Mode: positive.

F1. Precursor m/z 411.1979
1. [323.1788,100] <C17H27N2O2S+>
2. [264.1416,46] <C15H22NOS+>
3. [369.1841,44] <C18H29N2O4S+>
4. [305.1676,20] <C17H25N2OS+>
5. [296.1679,19] <C16H26NO2S+>
6. [130.0502,14] <C5H8NO3+>
7. [230.1539,14] <C15H20NO+>
8. [352.1570,14] <C18H26NO4S+>
9. [282.1519,13] <C15H24NO2S+>
10. [136.0759,10] <C8H10NO+>
11. [278.1579,9] <C16H24NOS+>
12. [88.0404,8] <C3H6NO2+>
13. [180.0490,7] <C9H10NOS+>
14. [351.1750,7] <C18H27N2O3S+>
15. [262.1811,7] <C16H24NO2+>
16. [365.1908,6] <C19H29N2O3S+>
17. [248.1659,6] <C15H22NO2+>
18. [112.0402,5] <C5H6NO2+>
19. [194.0647,5] <C10H12NOS+>
20. [224.0389,5] <C10H10NO3S+>
21. [154.0330,5] <C7H8NOS+>
22. [113.0969,5] <C7H13O+>
Result: Ion C20H31N2O5S+, likely [M+H]+ of C20H30N2O5S; structure open. Likely class: Carboxylic acids and derivatives. Eluted at 54.0 min.

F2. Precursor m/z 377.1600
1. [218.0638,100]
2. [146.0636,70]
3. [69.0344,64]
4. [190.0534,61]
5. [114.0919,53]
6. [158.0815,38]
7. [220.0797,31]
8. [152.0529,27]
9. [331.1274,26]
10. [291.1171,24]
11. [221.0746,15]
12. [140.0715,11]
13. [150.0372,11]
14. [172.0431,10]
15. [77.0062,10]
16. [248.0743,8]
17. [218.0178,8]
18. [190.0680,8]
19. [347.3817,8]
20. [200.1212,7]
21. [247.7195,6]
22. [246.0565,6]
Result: Low-mass fragments fit 140.0715 C7H10NO2+, 114.0919 C6H12NO+, 69.0344 C4H5O+. Eluted at 53.1 min.

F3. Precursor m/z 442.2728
1. [340.2385,100] <C21H30N3O+>
2. [264.1961,82] <C16H26NO2+>
3. [410.2434,78] <C24H32N3O3+>
4. [393.2169,77] <C24H29N2O3+>
5. [365.2228,31] <C23H29N2O2+>
6. [442.2696,26] <precursor>
7. [248.2004,23] <C16H26NO+>
8. [425.2427,22] <C25H33N2O4+>
9. [175.0876,10] <C10H11N2O+>
10. [382.2466,9]
11. [329.2212,7]
12. [177.0664,5] <C9H9N2O2+>
13. [318.2085,5] <C19H28NO3+>
14. [187.0545,5]
15. [361.7904,5]
16. [76.0771,5]
17. [197.9764,5]
18. [104.1055,5]
Result: Ion C25H36N3O4+, likely [M+H]+ of C25H35N3O4; structure open. Eluted at 54.4 min.

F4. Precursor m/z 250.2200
1. [250.2169,100] <precursor>
2. [222.1853,20] <C14H24NO+>
3. [110.0605,15] <C6H8NO+>
4. [232.1696,8]
5. [153.1273,4] <C10H17O+>
6. [96.0450,4] <C5H6NO+>
7. [134.0603,3]
8. [57.0345,3] <C3H5O+>
9. [178.1230,2] <C11H16NO+>
10. [98.0606,2] <C5H8NO+>
11. [204.1739,2]
12. [84.0453,2] <C4H6NO+>
13. [138.0916,2] <C8H12NO+>
14. [95.0861,2] <C7H11+>
15. [226.9544,2]
16. [81.0707,1] <C6H9+>
17. [194.1543,1] <C12H20NO+>
18. [124.0761,1] <C7H10NO+>
19. [222.2221,1] <C15H28N+>
20. [133.1016,1] <C10H13+>
21. [136.0761,1] <C8H10NO+>
22. [152.1072,1] <C9H14NO+>
Result: Ion formula probably C16H28NO+. Eluted at 52.9 min.

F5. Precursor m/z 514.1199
1. [436.0861,100] <C23H18NO6S+>
2. [464.0803,97] <C24H18NO7S+>
3. [496.1063,80] <C25H22NO8S+>
4. [418.0759,56] <C23H16NO5S+>
5. [450.1005,47] <C24H20NO6S+>
6. [404.0576,32]
7. [454.0997,17]
8. [446.0728,12] <C24H16NO6S+>
9. [394.0765,12] <C21H16NO5S+>
10. [426.1016,11] <C22H20NO6S+>
11. [461.8697,7]
12. [514.1185,7] <precursor>
13. [83.9030,6]
14. [264.2213,6]
15. [208.1791,6]
Result: Ion formula probably C25H24NO9S+. Eluted at 53.8 min.

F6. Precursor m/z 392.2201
1. [375.1917,100] <C20H27N2O5+>
2. [357.1818,18] <C20H25N2O4+>
3. [149.0238,11] <C8H5O3+>
4. [301.1182,9]
5. [265.2038,8]
6. [259.1694,7] <C17H23O2+>
7. [312.1593,4] <C19H22NO3+>
8. [264.1960,4]
9. [330.1702,4]
10. [302.1759,3]
11. [150.0271,3]
12. [329.1873,3]
13. [286.1821,3]
14. [347.2003,2]
15. [287.1054,2]
16. [241.0054,2]
Result: Ion formula probably C20H30N3O5+. Eluted at 54.4 min.

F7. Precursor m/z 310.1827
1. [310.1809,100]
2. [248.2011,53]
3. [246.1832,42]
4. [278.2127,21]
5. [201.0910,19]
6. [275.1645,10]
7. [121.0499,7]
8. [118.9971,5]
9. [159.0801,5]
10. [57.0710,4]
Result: Ion formula probably C15H29NNaO2S+. This ion alone may not settle the call. Eluted at 54.3 min.

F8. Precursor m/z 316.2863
1. [316.2847,100] <precursor>
2. [256.2634,71] <C16H34NO+>
3. [87.0448,67] <C4H7O2+>
4. [230.2476,7] <C14H32NO+>
5. [102.0919,2]
6. [88.0763,2]
7. [280.1921,2]
8. [211.1759,2]
9. [232.9296,1]
Result: Tentatively 2-[dodecyl(2-hydroxyethyl)amino]ethyl acetate, CCCCCCCCCCCCN(CCO)CCOC(C)=O or a related isomer (C18H37NO3, [M+H]+). Eluted at 53.3 min.
Ranked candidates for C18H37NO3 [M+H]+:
- 2-[dodecyl(2-hydroxyethyl)amino]ethyl acetate, CCCCCCCCCCCCN(CCO)CCOC(C)=O, p=58%
- none of these, p=42%

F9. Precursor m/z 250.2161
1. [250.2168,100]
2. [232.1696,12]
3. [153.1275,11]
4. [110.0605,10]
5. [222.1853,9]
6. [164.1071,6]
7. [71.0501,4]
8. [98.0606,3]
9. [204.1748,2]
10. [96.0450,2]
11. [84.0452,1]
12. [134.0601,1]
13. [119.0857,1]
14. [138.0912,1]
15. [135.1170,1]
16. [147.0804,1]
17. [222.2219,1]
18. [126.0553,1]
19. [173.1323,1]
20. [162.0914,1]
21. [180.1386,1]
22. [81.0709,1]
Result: Low-mass fragments fit 135.1170 C10H15+, 119.0857 C9H11+, 110.0605 C6H8NO+, 98.0606 C5H8NO+, 96.0450 C5H6NO+, 84.0452 C4H6NO+, 81.0709 C6H9+, 71.0501 C4H7O+. Eluted at 53.2 min.

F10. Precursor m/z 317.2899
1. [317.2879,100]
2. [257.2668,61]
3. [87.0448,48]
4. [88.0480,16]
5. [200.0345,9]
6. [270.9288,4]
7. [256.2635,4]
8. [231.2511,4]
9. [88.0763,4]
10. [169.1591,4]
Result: Composition C18H38NO3+; not identified further. The selected precursor is its M+1 isotope peak. Eluted at 53.1 min.

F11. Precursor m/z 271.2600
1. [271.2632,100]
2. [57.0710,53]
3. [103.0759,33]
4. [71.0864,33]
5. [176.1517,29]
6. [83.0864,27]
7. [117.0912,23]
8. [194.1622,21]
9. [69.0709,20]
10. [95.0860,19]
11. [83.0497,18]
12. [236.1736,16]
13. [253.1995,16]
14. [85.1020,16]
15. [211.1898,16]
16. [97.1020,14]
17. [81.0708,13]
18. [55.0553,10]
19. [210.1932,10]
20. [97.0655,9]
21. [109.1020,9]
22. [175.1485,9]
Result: Low-mass fragments fit 71.0864 C5H11+, 69.0709 C5H9+, 57.0710 C4H9+, 55.0553 C4H7+. Eluted at 54.1 min.

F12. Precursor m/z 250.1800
1. [250.1805,100] <precursor>
2. [232.1696,50] <C15H22NO+>
3. [153.1274,49] <C10H17O+>
4. [222.1853,42] <C14H24NO+>
5. [110.0605,41] <C6H8NO+>
6. [164.1071,30] <C10H14NO+>
7. [71.0500,19] <C4H7O+>
8. [96.0449,11] <C5H6NO+>
9. [204.1745,10] <C14H22N+>
10. [98.0606,10] <C5H8NO+>
11. [84.0451,5] <C4H6NO+>
12. [119.0860,5] <C9H11+>
13. [135.1169,5] <C10H15+>
14. [138.0917,4] <C8H12NO+>
15. [134.0603,4] <C8H8NO+>
16. [126.0553,4] <C6H8NO2+>
17. [95.0860,3] <C7H11+>
18. [81.0706,3] <C6H9+>
19. [180.1384,3] <C11H18NO+>
20. [147.0804,3] <C10H11O+>
21. [173.1326,3] <C13H17+>
22. [222.2216,3]
Result: Ion formula probably C15H24NO2+. Eluted at 53.2 min.

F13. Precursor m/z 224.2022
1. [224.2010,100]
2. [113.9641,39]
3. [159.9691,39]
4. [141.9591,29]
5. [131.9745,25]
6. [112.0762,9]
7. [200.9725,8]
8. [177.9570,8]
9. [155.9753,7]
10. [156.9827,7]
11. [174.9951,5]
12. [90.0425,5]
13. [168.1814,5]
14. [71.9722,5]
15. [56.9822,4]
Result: Reads as inorganic or metal-containing ion. Eluted at 54.4 min.

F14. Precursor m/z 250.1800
1. [232.1698,100] <C15H22NO+>
2. [153.1275,73] <C10H17O+>
3. [250.1806,64] <precursor>
4. [136.0759,49] <C8H10NO+>
5. [204.1750,48] <C14H22N+>
6. [222.1853,26] <C14H24NO+>
7. [98.0608,15] <C5H8NO+>
8. [110.0606,15] <C6H8NO+>
9. [150.0917,13] <C9H12NO+>
10. [226.9543,10]
11. [134.0601,9] <C8H8NO+>
12. [96.0452,9] <C5H6NO+>
13. [171.1384,8] <C10H19O2+>
14. [85.0656,8] <C5H9O+>
15. [152.1073,8] <C9H14NO+>
16. [164.1073,7] <C10H14NO+>
17. [176.1073,7] <C11H14NO+>
18. [57.0709,6] <C4H9+>
19. [71.0501,6] <C4H7O+>
20. [93.0706,6] <C7H9+>
21. [95.0861,6] <C7H11+>
22. [167.1431,6] <C11H19O+>
Result: Ion C15H24NO2+, likely [M+H]+ of C15H23NO2; structure open. Eluted at 53.9 min.
Ranked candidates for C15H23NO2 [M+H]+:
- 4-(4,8-dimethyl-6-oxonon-4-enyl)-1,2-dihydropyrrol-5-one, CC(=CC(=O)CC(C)C)CCCC1=CCNC1=O, p=18%
- CCCCCC(O)C=CCNc1ccc(O)cc1, p=18%
- none of these, p=64%

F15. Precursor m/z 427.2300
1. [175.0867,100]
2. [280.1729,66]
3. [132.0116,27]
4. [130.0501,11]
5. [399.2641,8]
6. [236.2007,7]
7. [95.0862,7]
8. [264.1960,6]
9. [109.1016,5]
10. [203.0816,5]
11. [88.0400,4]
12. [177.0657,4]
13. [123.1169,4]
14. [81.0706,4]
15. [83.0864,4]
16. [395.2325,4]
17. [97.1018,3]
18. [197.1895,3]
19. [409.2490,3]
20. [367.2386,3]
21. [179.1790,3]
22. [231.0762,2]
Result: Low-mass fragments fit 130.0501 C5H8NO3+, 109.1016 C8H13+, 95.0862 C7H11+. Eluted at 53.2 min.

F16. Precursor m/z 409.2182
1. [280.1731,100] <C16H26NOS+>
2. [132.0115,41] <C4H6NO2S+>
3. [130.0502,18] <C5H8NO3+>
4. [88.0403,5] <C3H6NO2+>
5. [236.2020,5] <C15H26NO+>
6. [377.2380,4]
7. [409.2182,4] <precursor>
8. [167.0020,3]
9. [147.1150,3]
10. [120.0262,3]
11. [73.8807,3]
Result: Ion formula probably C21H33N2O4S+. Eluted at 53.2 min.

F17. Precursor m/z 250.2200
1. [250.2168,100] <precursor>
2. [153.1274,40] <C10H17O+>
3. [232.1695,39]
4. [222.1853,33] <C14H24NO+>
5. [164.1071,22] <C10H14NO+>
6. [110.0605,22] <C6H8NO+>
7. [71.0501,14] <C4H7O+>
8. [98.0606,8] <C5H8NO+>
9. [204.1746,8] <C14H22N+>
10. [96.0449,7] <C5H6NO+>
11. [134.0601,5]
12. [138.0913,4] <C8H12NO+>
13. [84.0452,4] <C4H6NO+>
14. [147.0803,3]
15. [119.0857,3] <C9H11+>
16. [126.0553,3]
17. [173.1327,3] <C13H17+>
18. [135.1171,3] <C10H15+>
19. [163.1114,3] <C11H15O+>
20. [180.1383,3] <C11H18NO+>
21. [162.0915,2]
22. [136.1123,2] <C9H14N+>
Result: Ion C16H28NO+, likely [M+H]+ of C16H27NO; structure open. Eluted at 53.3 min.

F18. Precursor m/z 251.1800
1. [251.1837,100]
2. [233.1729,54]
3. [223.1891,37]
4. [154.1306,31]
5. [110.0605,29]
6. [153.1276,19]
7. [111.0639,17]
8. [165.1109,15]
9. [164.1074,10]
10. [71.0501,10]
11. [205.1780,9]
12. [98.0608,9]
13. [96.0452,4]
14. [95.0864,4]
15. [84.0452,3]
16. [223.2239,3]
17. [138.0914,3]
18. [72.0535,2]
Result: Low-mass fragments fit 95.0864 C7H11+. Eluted at 53.2 min.

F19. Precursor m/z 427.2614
1. [427.2604,100] <precursor>
2. [175.0867,96] <C10H11N2O+>
3. [195.0765,21] <C9H11N2O3+>
4. [135.0556,19] <C7H7N2O+>
5. [395.2464,14]
6. [409.2491,13] <C25H33N2O3+>
7. [349.2275,12] <C23H29N2O+>
8. [264.1971,11] <C16H26NO2+>
9. [399.2647,6] <C24H35N2O3+>
10. [177.0660,6] <C9H9N2O2+>
11. [259.1688,6] <C17H23O2+>
12. [163.0504,5] <C8H7N2O2+>
13. [290.2120,4] <C18H28NO2+>
14. [333.1764,4]
15. [92.0501,4]
16. [367.2356,4]
17. [270.9134,3]
18. [197.1880,3]
19. [324.2325,3]
20. [95.0864,3]
21. [113.9834,3]
22. [203.1030,3]
Result: Ion C25H35N2O4+, likely [M+H]+ of C25H34N2O4; structure open. This scan alone may not settle the call. Eluted at 54.3 min.
Ranked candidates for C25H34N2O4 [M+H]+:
- CCCCCCCCCCCC1=C(O)C(=O)C=C(Nc2ccc(NC(C)=O)cc2)C1=O, p=26%
- none of these, p=74%

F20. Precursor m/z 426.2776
1. [394.2491,100] <C24H32N3O2+>
2. [248.2008,46] <C16H26NO+>
3. [179.0817,36] <C9H11N2O2+>
4. [303.2060,26] <C18H27N2O2+>
5. [175.0871,14] <C10H11N2O+>
6. [147.0555,13] <C8H7N2O+>
7. [302.2092,9]
8. [161.0712,5] <C9H9N2O+>
9. [408.2324,5]
10. [327.2061,5] <C20H27N2O2+>
11. [162.0558,4]
12. [92.0505,3]
13. [316.0859,3]
14. [318.2089,3]
15. [245.7450,3]
16. [111.1118,2]
17. [168.8495,2]
18. [104.0532,2]
Result: Ion C25H36N3O3+, likely [M+H]+ of C25H35N3O3; structure open. Eluted at 54.2 min.

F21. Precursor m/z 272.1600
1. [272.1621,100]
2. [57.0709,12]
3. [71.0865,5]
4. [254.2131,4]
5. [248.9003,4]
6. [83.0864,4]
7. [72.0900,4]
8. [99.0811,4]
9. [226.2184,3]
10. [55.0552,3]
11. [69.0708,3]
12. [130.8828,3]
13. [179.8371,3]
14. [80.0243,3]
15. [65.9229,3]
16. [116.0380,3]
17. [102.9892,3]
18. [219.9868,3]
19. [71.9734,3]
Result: Low-mass fragments fit 99.0811 C6H11O+, 83.0864 C6H11+, 80.0243 C3H2N3+, 71.0865 C5H11+, 69.0708 C5H9+, 57.0709 C4H9+, 55.0552 C4H7+. Eluted at 53.3 min.

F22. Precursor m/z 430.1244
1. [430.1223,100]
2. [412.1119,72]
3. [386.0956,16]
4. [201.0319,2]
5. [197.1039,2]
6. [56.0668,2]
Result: Precursor loses H2O to 412.1119. Eluted at 53.0 min.

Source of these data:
Organism: Streptomyces coelicolor
Acquired on: Diones UltiMate 3000
Preparation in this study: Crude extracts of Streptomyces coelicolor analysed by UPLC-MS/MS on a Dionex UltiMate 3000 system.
Project: Streptomyces data August 2019
Keywords: Streptomyces
